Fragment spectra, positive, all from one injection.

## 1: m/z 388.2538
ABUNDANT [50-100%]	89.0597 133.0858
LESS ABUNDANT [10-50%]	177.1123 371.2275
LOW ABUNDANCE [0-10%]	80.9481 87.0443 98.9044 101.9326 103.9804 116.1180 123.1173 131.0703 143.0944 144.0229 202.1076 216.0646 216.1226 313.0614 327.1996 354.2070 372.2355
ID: Likely Octaethylene glycol, OCCOCCOCCOCCOCCOCCOCCOCCO (C16H34O9, [M+NH4]+). Class: Organooxygen compounds. Confidence 0.89. tR 2.1 min.
Possible structures for C16H34O9 [M+NH4]+ (probability): Octaethylene glycol, OCCOCCOCCOCCOCCOCCOCCOCCO, p=89%; other, p=11%
Fragment ions: m/z 87.0443 C4H7O2+; m/z 89.0597 C4H9O2+ from *CCOCCO; m/z 133.0858 C6H13O3+ from *CCOCCOCCO; m/z 177.1123 C8H17O4+ from *CCOCCOCCOCCO; m/z 371.2275 C16H35O9+ (loss of NH3)

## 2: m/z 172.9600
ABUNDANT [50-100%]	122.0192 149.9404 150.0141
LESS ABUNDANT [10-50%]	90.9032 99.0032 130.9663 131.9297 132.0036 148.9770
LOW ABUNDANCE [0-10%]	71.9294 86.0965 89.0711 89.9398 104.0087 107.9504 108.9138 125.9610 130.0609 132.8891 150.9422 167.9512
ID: Likely inorganic or metal-containing ion. Confidence 0.80. tR 2.3 min.

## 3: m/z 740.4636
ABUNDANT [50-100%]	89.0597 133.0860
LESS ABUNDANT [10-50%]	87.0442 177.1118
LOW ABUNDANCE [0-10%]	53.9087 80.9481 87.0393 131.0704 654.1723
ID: Likely HO-PEG16-OH, OCCOCCOCCOCCOCCOCCOCCOCCOCCOCCOCCOCCOCCOCCOCCOCCO (C32H66O17, [M+NH4]+). Class: Organooxygen compounds. Confidence 0.81. tR 2.3 min.
Possible structures for C32H66O17 [M+NH4]+ (probability): HO-PEG16-OH, OCCOCCOCCOCCOCCOCCOCCOCCOCCOCCOCCOCCOCCOCCOCCOCCO, p=81%; other, p=19%
Fragment ions: m/z 87.0442 C4H7O2+; m/z 89.0597 C4H9O2+ from *CCOCCO; m/z 131.0704 C6H11O3+; m/z 133.0860 C6H13O3+ from *CCOCCOCCO; m/z 177.1118 C8H17O4+ from *CCOCCOCCOCCO

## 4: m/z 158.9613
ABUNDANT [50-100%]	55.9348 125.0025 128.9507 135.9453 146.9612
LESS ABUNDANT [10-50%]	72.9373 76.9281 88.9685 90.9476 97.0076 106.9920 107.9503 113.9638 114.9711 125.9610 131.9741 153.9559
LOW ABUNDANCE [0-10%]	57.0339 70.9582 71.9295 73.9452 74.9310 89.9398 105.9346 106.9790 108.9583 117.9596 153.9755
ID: Likely inorganic or metal-containing ion. Confidence 0.80. tR 2.3 min.

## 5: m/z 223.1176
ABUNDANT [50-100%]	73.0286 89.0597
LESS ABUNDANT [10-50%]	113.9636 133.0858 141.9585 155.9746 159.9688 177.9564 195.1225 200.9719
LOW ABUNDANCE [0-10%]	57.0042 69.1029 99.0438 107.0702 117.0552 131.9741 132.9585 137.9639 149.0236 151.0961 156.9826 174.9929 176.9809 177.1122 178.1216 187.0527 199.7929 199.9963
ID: [M+H]+ of C9H18O6; best candidate, uncertain: 2-[2-[2-(2-hydroxyethoxy)ethoxy]ethoxy]ethyl formate, O=COCCOCCOCCOCCO. Class: Carboxylic acids and derivatives. Confidence 0.51. tR 2.3 min.
Possible structures for C9H18O6 [M+H]+ (probability): 2-[2-[2-(2-hydroxyethoxy)ethoxy]ethoxy]ethyl formate, O=COCCOCCOCCOCCO, p=51%; other, p=49%
Fragment ions: m/z 73.0286 C3H5O2+; m/z 89.0597 C4H9O2+; m/z 133.0858 C6H13O3+ (loss of C3H6O3); m/z 195.1225 C8H19O5+ (loss of CO)

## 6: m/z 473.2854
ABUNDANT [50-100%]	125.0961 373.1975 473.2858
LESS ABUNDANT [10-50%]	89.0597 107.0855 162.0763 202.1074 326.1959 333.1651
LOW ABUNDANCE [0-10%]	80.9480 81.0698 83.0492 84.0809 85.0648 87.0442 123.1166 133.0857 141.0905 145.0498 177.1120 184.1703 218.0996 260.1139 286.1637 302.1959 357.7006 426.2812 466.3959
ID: Fragments with one fitting formula: 123.1166 C9H15+, 107.0855 C8H11+, 89.0597 C4H9O2+, 87.0442 C4H7O2+, 84.0809 C5H10N+, 81.0698 C6H9+. Possible markers: 89.0597 (polyethylene glycol unit). Formula candidates: C23H41N2O8+, score 0.28. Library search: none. tR 2.4 min.

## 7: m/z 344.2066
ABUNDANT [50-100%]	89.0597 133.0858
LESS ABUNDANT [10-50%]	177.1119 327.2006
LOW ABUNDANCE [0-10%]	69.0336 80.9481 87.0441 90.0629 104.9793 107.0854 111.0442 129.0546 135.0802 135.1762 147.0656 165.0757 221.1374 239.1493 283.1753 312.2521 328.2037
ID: Ion formula C17H30NO6+; adduct and structure open. This scan alone may not settle the call. Confidence 0.92. tR 2.3 min.
Fragment ions: m/z 87.0441 C4H7O2+; m/z 89.0597 C4H9O2+; m/z 133.0858 C6H13O3+; m/z 135.0802 C9H11O+; m/z 165.0757 C6H13O5+; m/z 177.1119 C8H17O4+

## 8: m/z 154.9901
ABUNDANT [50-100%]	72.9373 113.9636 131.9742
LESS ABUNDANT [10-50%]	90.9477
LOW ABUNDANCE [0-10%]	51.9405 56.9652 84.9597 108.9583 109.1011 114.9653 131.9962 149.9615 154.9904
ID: Likely inorganic or metal-containing ion. Confidence 0.80. tR 2.3 min.

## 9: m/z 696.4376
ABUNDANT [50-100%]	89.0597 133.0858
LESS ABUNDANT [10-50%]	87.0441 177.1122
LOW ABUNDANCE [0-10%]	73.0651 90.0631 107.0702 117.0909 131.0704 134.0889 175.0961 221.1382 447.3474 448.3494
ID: Likely HO-PEG15-OH, OCCOCCOCCOCCOCCOCCOCCOCCOCCOCCOCCOCCOCCOCCOCCO (C30H62O16, [M+NH4]+). Class: Organooxygen compounds. Confidence 0.89. tR 2.3 min.
Possible structures for C30H62O16 [M+NH4]+ (probability): HO-PEG15-OH, OCCOCCOCCOCCOCCOCCOCCOCCOCCOCCOCCOCCOCCOCCOCCO, p=89%; other, p=11%
Fragment ions: m/z 87.0441 C4H7O2+; m/z 89.0597 C4H9O2+ from *CCOCCO; m/z 131.0704 C6H11O3+; m/z 133.0858 C6H13O3+ from *CCOCCOCCO; m/z 177.1122 C8H17O4+ from *CCOCCOCCOCCO

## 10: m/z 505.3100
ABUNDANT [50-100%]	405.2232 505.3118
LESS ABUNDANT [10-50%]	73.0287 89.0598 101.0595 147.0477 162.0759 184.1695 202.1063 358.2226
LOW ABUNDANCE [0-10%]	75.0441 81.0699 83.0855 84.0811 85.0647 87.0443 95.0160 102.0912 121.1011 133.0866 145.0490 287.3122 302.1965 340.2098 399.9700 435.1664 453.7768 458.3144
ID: Fragments with one fitting formula: 133.0866 C6H13O3+, 121.1011 C9H13+, 89.0598 C4H9O2+, 87.0443 C4H7O2+, 84.0811 C5H10N+, 83.0855 C6H11+, 81.0699 C6H9+, 75.0441 C3H7O2+, 73.0287 C3H5O2+. Possible markers: 89.0598 (polyethylene glycol unit). No formula scored well. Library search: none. tR 2.1 min.

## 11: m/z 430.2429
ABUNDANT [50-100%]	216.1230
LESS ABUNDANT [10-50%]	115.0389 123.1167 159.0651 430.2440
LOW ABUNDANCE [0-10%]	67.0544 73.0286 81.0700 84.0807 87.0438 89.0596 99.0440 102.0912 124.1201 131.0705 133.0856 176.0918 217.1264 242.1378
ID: Likely COC(=O)CCC(=O)OCCN1C(C)(C)CC(OC(=O)CCC(=O)OC)CC1(C)C (C21H35NO8, [M+H]+). Class: Carboxylic acids and derivatives. Confidence 0.78. tR 2.2 min.
Possible structures for C21H35NO8 [M+H]+ (probability): COC(=O)CCC(=O)OCCN1C(C)(C)CC(OC(=O)CCC(=O)OC)CC1(C)C, p=78%; other, p=22%
Fragment ions: m/z 81.0700 C6H9+; m/z 84.0807 C5H10N+ tetrahydropyridinium (piperidine type); m/z 87.0438 C4H7O2+ from *CCC(=O)OC; m/z 89.0596 C4H9O2+ from *CCC(=O)OC; m/z 99.0440 C5H7O2+; m/z 102.0912 C5H12NO+; m/z 115.0389 C5H7O3+ from *C(=O)CCC(=O)OC; m/z 123.1167 C9H15+; m/z 159.0651 C7H11O4+ from *CCOC(=O)CCC(=O)OC; m/z 176.0918 C7H14NO4+; m/z 216.1230 C10H18NO4+; m/z 430.2440 C21H36NO8+ (precursor)

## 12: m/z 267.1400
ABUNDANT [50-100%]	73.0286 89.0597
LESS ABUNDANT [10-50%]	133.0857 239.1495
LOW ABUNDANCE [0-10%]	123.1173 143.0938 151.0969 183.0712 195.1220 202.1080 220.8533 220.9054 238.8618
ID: Fragments with one fitting formula: 89.0597 C4H9O2+, 73.0286 C3H5O2+. Possible markers: 89.0597 (polyethylene glycol unit). No formula scored well. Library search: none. tR 2.2 min.

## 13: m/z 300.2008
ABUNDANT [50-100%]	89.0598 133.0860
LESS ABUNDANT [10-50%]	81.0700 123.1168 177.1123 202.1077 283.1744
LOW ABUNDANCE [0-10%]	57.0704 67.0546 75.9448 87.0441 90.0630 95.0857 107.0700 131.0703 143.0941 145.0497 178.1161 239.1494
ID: Likely Hexaethylene glycol, OCCOCCOCCOCCOCCOCCO (C12H26O7, [M+NH4]+). Class: Organooxygen compounds. Confidence 0.79. tR 2.1 min.
Possible structures for C12H26O7 [M+NH4]+ (probability): Hexaethylene glycol, OCCOCCOCCOCCOCCOCCO, p=79%; other, p=21%
Fragment ions: m/z 81.0700 C6H9+; m/z 87.0441 C4H7O2+; m/z 89.0598 C4H9O2+ from *CCOCCO; m/z 123.1168 C9H15+; m/z 133.0860 C6H13O3+ from *CCOCCOCCO; m/z 202.1077 C9H16NO4+ (loss of C3H14O3); m/z 283.1744 C12H27O7+ (loss of NH3)

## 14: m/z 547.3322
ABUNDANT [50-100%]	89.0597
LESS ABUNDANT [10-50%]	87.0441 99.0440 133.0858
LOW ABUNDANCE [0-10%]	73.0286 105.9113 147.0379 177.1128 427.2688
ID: Likely dodecaethylene glycol, OCCOCCOCCOCCOCCOCCOCCOCCOCCOCCOCCOCCO (C24H50O13, [M+H]+). Class: Organooxygen compounds. Confidence 0.82. tR 2.1 min.
Possible structures for C24H50O13 [M+H]+ (probability): dodecaethylene glycol, OCCOCCOCCOCCOCCOCCOCCOCCOCCOCCOCCOCCO, p=82%; other, p=18%
Fragment ions: m/z 73.0286 C3H5O2+; m/z 87.0441 C4H7O2+; m/z 89.0597 C4H9O2+ from *CCOCCO; m/z 99.0440 C5H7O2+; m/z 133.0858 C6H13O3+ from *CCOCCOCCO; m/z 177.1128 C8H17O4+ from *CCOCCOCCOCCO; m/z 427.2688 C23H39O7+

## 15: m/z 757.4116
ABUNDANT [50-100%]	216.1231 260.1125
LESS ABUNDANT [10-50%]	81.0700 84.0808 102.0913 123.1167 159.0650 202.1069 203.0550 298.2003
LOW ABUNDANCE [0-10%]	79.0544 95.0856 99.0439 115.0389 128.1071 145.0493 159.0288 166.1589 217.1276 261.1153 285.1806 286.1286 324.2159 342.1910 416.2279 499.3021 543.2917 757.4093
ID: Fragments with one fitting formula: 166.1589 C11H20N+, 123.1167 C9H15+, 115.0389 C5H7O3+, 84.0808 C5H10N+, 81.0700 C6H9+. Possible markers: 84.0808 (lysine or pipecolate immonium). Formula candidates: C37H61N2O14+, score 0.10. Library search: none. tR 2.1 min.

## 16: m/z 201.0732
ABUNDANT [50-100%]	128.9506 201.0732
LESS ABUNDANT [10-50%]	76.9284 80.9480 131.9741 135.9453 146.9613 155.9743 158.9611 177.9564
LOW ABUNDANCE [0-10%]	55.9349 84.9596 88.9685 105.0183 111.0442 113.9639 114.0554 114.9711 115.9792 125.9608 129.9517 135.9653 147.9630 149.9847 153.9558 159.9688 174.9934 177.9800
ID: Likely inorganic or metal-containing ion. Confidence 0.80. tR 2.2 min.

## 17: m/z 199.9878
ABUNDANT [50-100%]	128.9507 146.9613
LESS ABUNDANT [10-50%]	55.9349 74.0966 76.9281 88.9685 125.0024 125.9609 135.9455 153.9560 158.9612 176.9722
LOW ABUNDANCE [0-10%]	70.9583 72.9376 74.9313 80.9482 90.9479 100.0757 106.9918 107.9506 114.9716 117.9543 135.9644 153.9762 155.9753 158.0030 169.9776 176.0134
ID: Likely inorganic or metal-containing ion. Confidence 0.80. tR 2.1 min.

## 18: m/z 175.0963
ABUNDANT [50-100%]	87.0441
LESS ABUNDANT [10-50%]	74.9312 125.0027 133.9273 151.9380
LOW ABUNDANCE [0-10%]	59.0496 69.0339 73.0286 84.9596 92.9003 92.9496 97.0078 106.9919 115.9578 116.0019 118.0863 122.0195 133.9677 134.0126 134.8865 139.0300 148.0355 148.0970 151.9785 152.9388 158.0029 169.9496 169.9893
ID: Ion C8H15O4+, likely [M+H]+ of C8H14O4; structure open. Confidence 0.73. tR 2.3 min.
Possible structures for C8H14O4 [M+H]+ (probability): Fructone, CCOC(=O)CC1(C)OCCO1, p=35%; propyl 1,4-dioxane-2-carboxylate, CCCOC(=O)C1COCCO1, p=13%; propan-2-yl 1,4-dioxane-2-carboxylate, CC(C)OC(=O)C1COCCO1, p=4%; other, p=48%
Fragment ions: m/z 59.0496 C3H7O+; m/z 87.0441 C4H7O2+ (loss of C4H8O2)

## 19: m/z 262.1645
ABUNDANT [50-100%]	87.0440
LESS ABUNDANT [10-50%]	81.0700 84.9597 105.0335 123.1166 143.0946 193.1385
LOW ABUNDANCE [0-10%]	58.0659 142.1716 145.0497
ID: Ion C12H24NO5+, likely [M+NH4]+ of C12H20O5; structure open. This scan alone may not settle the call. Confidence 0.91. tR 2.1 min.
Fragment ions: m/z 81.0700 C6H9+; m/z 87.0440 C4H7O2+; m/z 105.0335 C7H5O+; m/z 123.1166 C9H15+; m/z 145.0497 C6H9O4+

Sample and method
Acquired on: Q Exactive
Run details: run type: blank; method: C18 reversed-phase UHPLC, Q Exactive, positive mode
Dataset: EMP 500 Metabolomics
Accession: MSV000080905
